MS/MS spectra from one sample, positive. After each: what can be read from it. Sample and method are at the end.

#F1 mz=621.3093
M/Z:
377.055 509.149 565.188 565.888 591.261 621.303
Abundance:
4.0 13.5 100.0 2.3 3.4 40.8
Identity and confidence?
The ion is C33H51O7P2+. This scan alone may not settle the call. Some main peaks are unassigned, so the spectrum may be mixed. RT = 12.9 min

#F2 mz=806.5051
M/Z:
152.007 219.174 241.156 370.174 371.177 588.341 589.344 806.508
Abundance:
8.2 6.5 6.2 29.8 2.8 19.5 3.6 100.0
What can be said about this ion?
[M+Na]+ of C48H69N3O6; a weak lead is CC(C)Cc1cc(Cn2c(=O)n(Cc3cc(CC(C)C)c(O)c(C(C)(C)C)c3)c(=O)n(Cc3cc(CC(C)C)c(O)c(C(C)(C)C)c3)c2=O)cc(C(C)(C)C)c1O or something close to it. Class: Benzene and substituted derivatives. Estimated probability 0.51. RT = 14.1 min.
Peaks: 806.508 = precursor; 370.174 = C18H25N3NaO4+; 241.156 = C15H22NaO+; 219.174 = C15H23O+; 152.007 = C3H3N3NaO3+
Chance of each structure for C48H69N3O6 [M+Na]+: Irganox 3114, CC(C)(C)c1cc(Cn2c(=O)n(Cc3cc(C(C)(C)C)c(O)c(C(C)(C)C)c3)c(=O)n(Cc3cc(C(C)(C)C)c(O)c(C(C)(C)C)c3)c2=O)cc(C(C)(C)C)c1O: 0.30; CC(C)Cc1cc(Cn2c(=O)n(Cc3cc(CC(C)C)c(O)c(C(C)(C)C)c3)c(=O)n(Cc3cc(CC(C)C)c(O)c(C(C)(C)C)c3)c2=O)cc(C(C)(C)C)c1O: 0.03; none of these: 0.67

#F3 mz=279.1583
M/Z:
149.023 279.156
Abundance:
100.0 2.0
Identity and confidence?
Likely formula C16H22O4 ([M+H]+, ion C16H23O4+). Class: Benzene and substituted derivatives. Estimated probability 0.77. RT = 13.8 min.
Peaks: 279.156 = precursor; 149.023 = C8H5O3+
Chance of each structure for C16H22O4 [M+H]+: Dibutyl phthalate, CCCCOC(=O)c1ccccc1C(=O)OCCCC: 0.27; Diisobutyl phthalate, CC(C)COC(=O)c1ccccc1C(=O)OCC(C)C: 0.07; Octyl hydrogen phthalate, CCCCCCCCOC(=O)c1ccccc1C(=O)O: 0.06; none of these: 0.60

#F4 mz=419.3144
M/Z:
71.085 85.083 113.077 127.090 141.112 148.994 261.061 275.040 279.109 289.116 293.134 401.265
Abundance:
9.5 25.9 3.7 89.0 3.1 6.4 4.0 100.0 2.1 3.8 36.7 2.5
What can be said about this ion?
Tentative composition C26H43O4+. This scan alone may not settle the call. Some main peaks are unassigned, so the spectrum may be mixed. RT = 13.0 min

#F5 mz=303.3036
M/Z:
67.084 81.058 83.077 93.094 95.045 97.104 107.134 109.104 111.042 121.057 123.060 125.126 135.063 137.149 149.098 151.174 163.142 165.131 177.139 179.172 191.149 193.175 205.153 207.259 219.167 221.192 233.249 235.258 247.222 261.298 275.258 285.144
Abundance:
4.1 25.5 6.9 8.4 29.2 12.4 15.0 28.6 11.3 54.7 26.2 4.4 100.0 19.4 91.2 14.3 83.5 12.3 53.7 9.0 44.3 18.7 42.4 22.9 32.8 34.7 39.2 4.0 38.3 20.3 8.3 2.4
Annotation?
The ion is C22H39+. This scan alone may not settle the call. Some main peaks are unassigned, so the spectrum may be mixed. RT = 13.9 min

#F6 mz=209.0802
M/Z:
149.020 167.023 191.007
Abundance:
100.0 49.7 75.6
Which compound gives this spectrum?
Tentative composition C11H13O4+. Some main peaks are unassigned, so the spectrum may be mixed. RT = 13.7 min

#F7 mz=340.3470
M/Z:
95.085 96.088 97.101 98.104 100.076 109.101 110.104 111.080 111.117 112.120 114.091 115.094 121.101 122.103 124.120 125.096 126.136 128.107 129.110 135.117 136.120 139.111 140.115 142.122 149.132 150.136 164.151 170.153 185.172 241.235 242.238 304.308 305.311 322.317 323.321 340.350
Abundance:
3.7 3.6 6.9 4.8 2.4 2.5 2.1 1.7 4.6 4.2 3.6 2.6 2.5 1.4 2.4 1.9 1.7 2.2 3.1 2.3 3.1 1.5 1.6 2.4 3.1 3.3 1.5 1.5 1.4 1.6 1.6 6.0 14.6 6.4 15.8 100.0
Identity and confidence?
Neutral losses: NH3 to 323.321, H2O + NH3 to 305.311. Small ions: 128.107 C7H14NO+, 125.096 C8H13O+, 121.101 C9H13+, 114.091 C6H12NO+, 111.117 C8H15+, 111.080 C7H11O+, 109.101 C8H13+, 100.076 C5H10NO+, 97.101 C7H13+, 95.085 C7H11+. RT = 13.8 min

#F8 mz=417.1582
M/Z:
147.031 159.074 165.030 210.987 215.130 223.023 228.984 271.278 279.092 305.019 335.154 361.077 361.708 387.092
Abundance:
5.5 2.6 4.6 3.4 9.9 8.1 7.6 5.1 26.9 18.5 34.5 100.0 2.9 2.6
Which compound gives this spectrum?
Tentative composition C19H31O6P2+. This scan alone may not settle the call. Some main peaks are unassigned, so the spectrum may be mixed. RT = 12.5 min

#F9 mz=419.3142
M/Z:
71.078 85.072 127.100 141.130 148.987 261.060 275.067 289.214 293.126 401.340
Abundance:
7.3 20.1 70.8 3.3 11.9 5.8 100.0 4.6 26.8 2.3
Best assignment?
The ion is C26H43O4+. This scan alone may not settle the call. Some main peaks are unassigned, so the spectrum may be mixed. RT = 13.7 min

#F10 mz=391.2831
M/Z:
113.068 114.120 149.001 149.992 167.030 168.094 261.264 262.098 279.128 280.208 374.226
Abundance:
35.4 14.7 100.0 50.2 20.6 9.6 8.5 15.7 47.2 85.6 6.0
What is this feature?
Tentative composition C24H39O4+. This scan alone may not settle the call. Some main peaks are unassigned, so the spectrum may be mixed. RT = 13.5 min

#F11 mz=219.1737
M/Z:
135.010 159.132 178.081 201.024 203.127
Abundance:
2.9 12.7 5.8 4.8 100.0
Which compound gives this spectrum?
Tentative composition C15H23O+. Some main peaks are unassigned, so the spectrum may be mixed. RT = 14.1 min

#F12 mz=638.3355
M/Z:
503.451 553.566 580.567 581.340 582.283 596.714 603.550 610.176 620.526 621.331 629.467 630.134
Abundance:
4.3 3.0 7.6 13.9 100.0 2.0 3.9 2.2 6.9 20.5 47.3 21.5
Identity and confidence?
Tentative composition C33H54NO7P2+. This ion alone may not settle the call. RT = 12.3 min

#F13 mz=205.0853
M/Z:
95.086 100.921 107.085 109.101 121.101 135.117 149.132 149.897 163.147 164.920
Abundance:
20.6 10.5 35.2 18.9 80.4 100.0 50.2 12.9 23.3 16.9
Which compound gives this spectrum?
The ion is C12H13O3+. This scan alone may not settle the call. RT = 13.8 min

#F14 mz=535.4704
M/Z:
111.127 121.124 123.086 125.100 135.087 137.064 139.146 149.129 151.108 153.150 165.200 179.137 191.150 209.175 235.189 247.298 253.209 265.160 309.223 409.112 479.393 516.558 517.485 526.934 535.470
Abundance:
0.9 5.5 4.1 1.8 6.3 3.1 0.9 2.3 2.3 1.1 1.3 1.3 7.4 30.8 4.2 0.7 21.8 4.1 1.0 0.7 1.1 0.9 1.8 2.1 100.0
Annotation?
The ion is C34H63O4+. This scan alone may not settle the call. RT = 13.8 min

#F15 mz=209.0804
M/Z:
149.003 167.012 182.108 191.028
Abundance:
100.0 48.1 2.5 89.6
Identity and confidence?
Tentative composition C11H13O4+. This scan alone may not settle the call. Some main peaks are unassigned, so the spectrum may be mixed. RT = 12.5 min

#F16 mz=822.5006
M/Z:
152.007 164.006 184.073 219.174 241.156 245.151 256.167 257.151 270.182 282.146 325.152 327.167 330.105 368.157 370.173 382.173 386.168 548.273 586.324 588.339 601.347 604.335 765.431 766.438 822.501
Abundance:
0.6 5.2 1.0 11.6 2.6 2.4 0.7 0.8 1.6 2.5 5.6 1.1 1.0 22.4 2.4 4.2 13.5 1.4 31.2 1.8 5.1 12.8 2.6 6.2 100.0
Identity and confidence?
Likely formula C48H69N3O7 ([M+Na]+, ion C48H69N3NaO7+). Estimated probability 0.89. RT = 13.5 min.
Peaks: 822.501 = precursor; 766.438 = C44H61N3NaO7+ loss of C4H8; 588.339 = C33H47N3NaO5+; 586.324 = C33H45N3NaO5+; 386.168 = C18H25N3NaO5+; 382.173 = C19H25N3NaO4+; 370.173 = C18H25N3NaO4+; 368.157 = C18H23N3NaO4+; 325.152 = C17H22N2NaO3+; 282.146 = C16H21NNaO2+; 270.182 = C16H25NNaO+; 245.151 = C14H22NaO2+; 241.156 = C15H22NaO+; 219.174 = C15H23O+; 164.006 = C4H3N3NaO3+
Chance of each structure for C48H69N3O7 [M+Na]+: CC(C)(C)c1cc(Cn2c(=O)n(Cc3cc(C(C)(C)C)c(O)c(C(C)(C)C)c3)c(=O)n(Cc3cc(C(C)(C)C)c(O)c(C(C)(C)CO)c3)c2=O)cc(C(C)(C)C)c1O (in silico): 0.07; CC(C)(C)c1cc(Cn2c(=O)n(Cc3cc(C(C)(C)C)c(O)c(C(C)(C)C)c3)c(=O)n(C(O)c3cc(C(C)(C)C)c(O)c(C(C)(C)C)c3)c2=O)cc(C(C)(C)C)c1O (in silico): 0.04; CC(C)(C)c1cc(Cn2c(=O)n(Cc3cc(C(C)(C)C)c(O)c(C(C)(C)C)c3)c(=O)n(Cc3cc(C(C)(C)C)c(O)c(C(C)(C)C)c3O)c2=O)cc(C(C)(C)C)c1O (in silico): 0.04; none of these: 0.85

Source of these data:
Sample origin: Homo sapiens
MS platform: LTQ Velos ETD
Sample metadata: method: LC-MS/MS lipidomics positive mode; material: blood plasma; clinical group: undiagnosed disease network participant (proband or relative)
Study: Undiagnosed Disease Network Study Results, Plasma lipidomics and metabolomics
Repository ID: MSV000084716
